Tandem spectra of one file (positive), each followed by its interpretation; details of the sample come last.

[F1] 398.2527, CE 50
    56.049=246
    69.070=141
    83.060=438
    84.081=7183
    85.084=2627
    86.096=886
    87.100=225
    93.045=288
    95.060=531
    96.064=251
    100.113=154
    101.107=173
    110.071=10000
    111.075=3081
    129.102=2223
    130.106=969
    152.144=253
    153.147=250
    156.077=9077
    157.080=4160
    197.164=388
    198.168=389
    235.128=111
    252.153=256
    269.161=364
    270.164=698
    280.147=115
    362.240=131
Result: Small ions: 156.077 C6H10N3O2+, 129.102 C6H13N2O+, 110.071 C5H8N3+, 95.060 C5H7N2+, 86.096 C5H12N+, 84.081 C5H10N+. No confident formula. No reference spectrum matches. Observed at 14.4 min.

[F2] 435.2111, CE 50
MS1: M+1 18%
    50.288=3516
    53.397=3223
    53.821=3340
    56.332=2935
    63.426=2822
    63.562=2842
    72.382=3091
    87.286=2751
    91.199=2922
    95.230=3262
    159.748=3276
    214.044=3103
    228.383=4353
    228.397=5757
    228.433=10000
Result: Composition C18H32KN6O4+; not identified further. This ion alone may not settle the call. Some main peaks are unassigned, so the spectrum may be mixed. Observed at 14.5 min.

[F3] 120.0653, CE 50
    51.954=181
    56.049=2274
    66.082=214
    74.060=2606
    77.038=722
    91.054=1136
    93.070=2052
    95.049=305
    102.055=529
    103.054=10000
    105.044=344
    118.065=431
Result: Composition C4H10NO3+; not identified further. The spectrum may be mixed. Observed at 14.4 min.

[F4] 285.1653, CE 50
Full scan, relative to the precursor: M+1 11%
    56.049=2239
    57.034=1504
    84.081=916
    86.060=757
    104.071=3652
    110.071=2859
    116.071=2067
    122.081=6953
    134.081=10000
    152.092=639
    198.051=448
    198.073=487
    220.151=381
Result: C10H25N2O7+; most likely C10H24N2O7 as [M+H]+. No structure assigned. Observed at 14.4 min.
Structure candidates for C10H24N2O7 [M+H]+, most likely first: OCC(CO)(CO)NCOCNC(CO)(CO)CO (in silico) 13% | none of these 87%
Fragment ions: 56.049 = C3H6N+ | 57.034 = C3H5O+ | 84.081 = C5H10N+ | 86.060 = C4H8NO+ loss of C6H17NO6 | 104.071 = C4H10NO2+ loss of C6H15NO5 | 116.071 = C5H10NO2+ loss of C5H15NO5 | 122.081 = C4H12NO3+ loss of C6H13NO4 | 134.081 = C5H12NO3+ loss of C5H13NO4 | 152.092 = C5H14NO4+ loss of C5H11NO3

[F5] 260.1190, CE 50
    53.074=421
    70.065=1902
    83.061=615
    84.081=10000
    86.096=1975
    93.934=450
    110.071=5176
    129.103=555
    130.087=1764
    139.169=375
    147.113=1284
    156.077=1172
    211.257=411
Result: Small ions: 156.077 C6H10N3O2+, 147.113 C6H15N2O2+, 129.103 C6H13N2O+, 110.071 C5H8N3+, 83.061 C4H7N2+, 70.065 C4H8N+. No confident formula. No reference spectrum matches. The spectrum may be mixed. Observed at 14.5 min.

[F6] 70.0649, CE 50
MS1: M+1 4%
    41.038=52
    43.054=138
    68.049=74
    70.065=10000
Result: Composition C4H8N+; not identified further. May be an in-source fragment. Observed at 14.4 min.
Fragment ions: 41.038 = C3H5+ loss of CH3N | 43.054 = C3H7+ loss of HCN | 70.065 = C4H8N+ (precursor)

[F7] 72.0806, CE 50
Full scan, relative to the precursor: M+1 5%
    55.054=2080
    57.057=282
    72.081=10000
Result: Composition C4H10N+; not identified further. May be an in-source fragment. Observed at 14.4 min.
Fragment ions: 55.054 = C4H7+ loss of NH3 | 72.081 = C4H10N+ (precursor)

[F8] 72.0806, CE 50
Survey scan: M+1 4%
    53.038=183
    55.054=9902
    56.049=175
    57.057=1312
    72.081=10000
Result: Composition C4H10N+; not identified further. May be an in-source fragment. Observed at 14.4 min.
Fragment ions: 55.054 = C4H7+ loss of NH3 | 72.081 = C4H10N+ (precursor)

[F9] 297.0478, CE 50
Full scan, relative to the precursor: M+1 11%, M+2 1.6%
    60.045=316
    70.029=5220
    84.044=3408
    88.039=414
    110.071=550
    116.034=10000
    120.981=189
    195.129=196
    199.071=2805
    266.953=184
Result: Tentative composition C8H14N2O8P+. Observed at 14.4 min.
Structure candidates for C8H13N2O8P [M+H]+, most likely first: O=C1CCC(C(=O)NC(COP(=O)(O)O)C(=O)O)N1 (in silico) 16% | none of these 84%
Fragment ions: 70.029 = C3H4NO+ | 84.044 = C4H6NO+ | 88.039 = C3H6NO2+ | 116.034 = C4H6NO3+ loss of C4H8NO5P | 199.071 = C8H11N2O4+ loss of H3PO4

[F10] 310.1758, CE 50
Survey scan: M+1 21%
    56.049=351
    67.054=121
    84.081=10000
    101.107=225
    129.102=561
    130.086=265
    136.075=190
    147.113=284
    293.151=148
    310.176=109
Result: [M+H]+ of C15H23N3O4; a weak lead is H-Lys-Tyr-OH, NCCCCC(N)C(=O)NC(Cc1ccc(O)cc1)C(=O)O or something close to it. Class: Carboxylic acids and derivatives. Observed at 14.4 min.
Structure candidates for C15H23N3O4 [M+H]+, most likely first: H-Lys-Tyr-OH, NCCCCC(N)C(=O)NC(Cc1ccc(O)cc1)C(=O)O 35% | tyrosyllysine, NCCCCC(NC(=O)C(N)Cc1ccc(O)cc1)C(=O)O 7% | none of these 58%
Fragment ions: 84.081 = C5H10N+ | 129.102 = C6H13N2O+ loss of C9H11NO3 | 310.176 = C15H24N3O4+ (precursor)

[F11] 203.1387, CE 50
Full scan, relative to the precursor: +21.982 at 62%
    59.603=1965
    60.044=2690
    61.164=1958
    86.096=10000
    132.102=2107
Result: C9H19N2O3+; most likely C9H18N2O3 as [M+H]+. No structure assigned. Class: Carboxylic acids and derivatives. Observed at 14.5 min.
Structure candidates for C9H18N2O3 [M+H]+, most likely first: Ala-Leu, CC(C)CC(NC(=O)C(C)N)C(=O)O 37% | Leu-ala, CC(C)CC(N)C(=O)NC(C)C(=O)O 6% | Ala-Ile, CCC(C)C(NC(=O)C(C)N)C(=O)O 5% | none of these 52%
Fragment ions: 60.044 = C2H6NO+ loss of C7H13NO2 | 86.096 = C5H12N+ loss of C4H7NO3 | 132.102 = C6H14NO2+ loss of C3H5NO

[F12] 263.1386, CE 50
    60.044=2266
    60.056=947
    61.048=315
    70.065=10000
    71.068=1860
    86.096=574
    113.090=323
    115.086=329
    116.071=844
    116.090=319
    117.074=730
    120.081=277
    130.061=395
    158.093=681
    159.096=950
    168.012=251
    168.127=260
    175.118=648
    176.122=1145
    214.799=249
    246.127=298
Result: C14H19N2O3+; most likely C14H18N2O3 as [M+H]+. No structure assigned. A better scan would help confirm this. The spectrum may be mixed. Observed at 14.5 min.
Structure candidates for C14H18N2O3 [M+H]+, most likely first: Prolylyphenylalanine, O=C(O)C(Cc1ccccc1)NC(=O)C1CCCN1 29% | none of these 71%
Fragment ions: 60.044 = C2H6NO+ | 70.065 = C4H8N+ loss of C10H11NO3 | 86.096 = C5H12N+ loss of C9H7NO3 | 116.071 = C5H10NO2+ loss of C9H9NO

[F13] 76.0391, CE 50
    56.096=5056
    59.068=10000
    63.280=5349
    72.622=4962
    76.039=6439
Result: Tentative composition C2H6NO2+. A better scan would help confirm this. Some main peaks are unassigned, so the spectrum may be mixed. Observed at 14.4 min.

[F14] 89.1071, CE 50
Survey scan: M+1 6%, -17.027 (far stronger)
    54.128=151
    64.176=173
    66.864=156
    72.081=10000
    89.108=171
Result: C4H13N2+; most likely C4H12N2 as [M+H]+. No structure assigned. Class: Organonitrogen compounds. A better scan would help confirm this. Observed at 14.5 min.
Structure candidates for C4H12N2 [M+H]+, most likely first: Putrescine, NCCCCN 33% | N-Ethylethylenediamine, CCNCCN 4% | 1,1-Dimethylethylenediamine, CN(C)CCN 4% | none of these 59%
Fragment ions: 72.081 = C4H10N+ loss of NH3 | 89.108 = C4H13N2+ (precursor)

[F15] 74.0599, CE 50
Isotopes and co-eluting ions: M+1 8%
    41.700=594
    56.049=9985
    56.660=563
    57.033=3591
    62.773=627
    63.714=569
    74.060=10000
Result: C3H8NO+; most likely C3H7NO as [M+H]+. No structure assigned. Observed at 14.4 min.
Structure candidates for C3H7NO [M+H]+, most likely first: Aminoacetone, CC(=O)CN 25% | Propanamide, CCC(N)=O 4% | 3-Aminopropanal, NCCC=O 3% | none of these 68%
Fragment ions: 56.049 = C3H6N+ loss of H2O | 57.033 = C3H5O+ loss of NH3 | 74.060 = C3H8NO+ (precursor)

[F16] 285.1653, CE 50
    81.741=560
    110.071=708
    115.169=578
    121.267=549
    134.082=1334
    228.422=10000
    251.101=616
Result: Tentative composition C10H25N2O7+. A better scan would help confirm this. Some main peaks are unassigned, so the spectrum may be mixed. The spectrum may be mixed. Observed at 14.5 min.

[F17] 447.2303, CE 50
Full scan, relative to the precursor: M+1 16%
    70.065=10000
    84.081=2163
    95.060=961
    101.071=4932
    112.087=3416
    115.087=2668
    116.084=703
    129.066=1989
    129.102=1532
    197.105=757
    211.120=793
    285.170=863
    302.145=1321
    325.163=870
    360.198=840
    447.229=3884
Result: C16H31N8O7+; most likely C16H30N8O7 as [M+H]+. No structure assigned. Class: Polypeptides. Observed at 14.4 min.
Fragment ions: 70.065 = C4H8N+ | 84.081 = C5H10N+ | 95.060 = C5H7N2+ | 101.071 = C4H9N2O+ | 112.087 = C5H10N3+ | 115.087 = C5H11N2O+ | 129.066 = C5H9N2O2+ | 129.102 = C6H13N2O+ | 360.198 = C13H26N7O5+ loss of C3H5NO2 | 447.229 = C16H31N8O7+ (precursor)

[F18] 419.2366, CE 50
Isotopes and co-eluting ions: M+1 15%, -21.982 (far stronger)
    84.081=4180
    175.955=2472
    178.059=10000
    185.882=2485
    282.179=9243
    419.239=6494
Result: Tentative composition C18H32N6NaO4+. Observed at 14.5 min.
Fragment ions: 84.081 = C5H10N+ | 178.059 = C6H9N3NaO2+ | 282.179 = C12H25N3NaO3+ loss of C6H7N3O | 419.239 = C18H32N6NaO4+ (precursor)

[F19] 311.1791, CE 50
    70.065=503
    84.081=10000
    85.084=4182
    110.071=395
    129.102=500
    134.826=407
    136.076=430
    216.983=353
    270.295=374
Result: C15H24N3O4+; most likely C15H23N3O4 as [M+H]+. No structure assigned. The selected precursor is its M+1 isotope peak. Observed at 14.4 min.

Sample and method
Source: Escherichia coli
Acquired on: Thermo Orbitrap Exploris 240
This injection: time: 4 h; strain: clinical isolate; material: culture supernatant; treatment: untreated growth control
Title: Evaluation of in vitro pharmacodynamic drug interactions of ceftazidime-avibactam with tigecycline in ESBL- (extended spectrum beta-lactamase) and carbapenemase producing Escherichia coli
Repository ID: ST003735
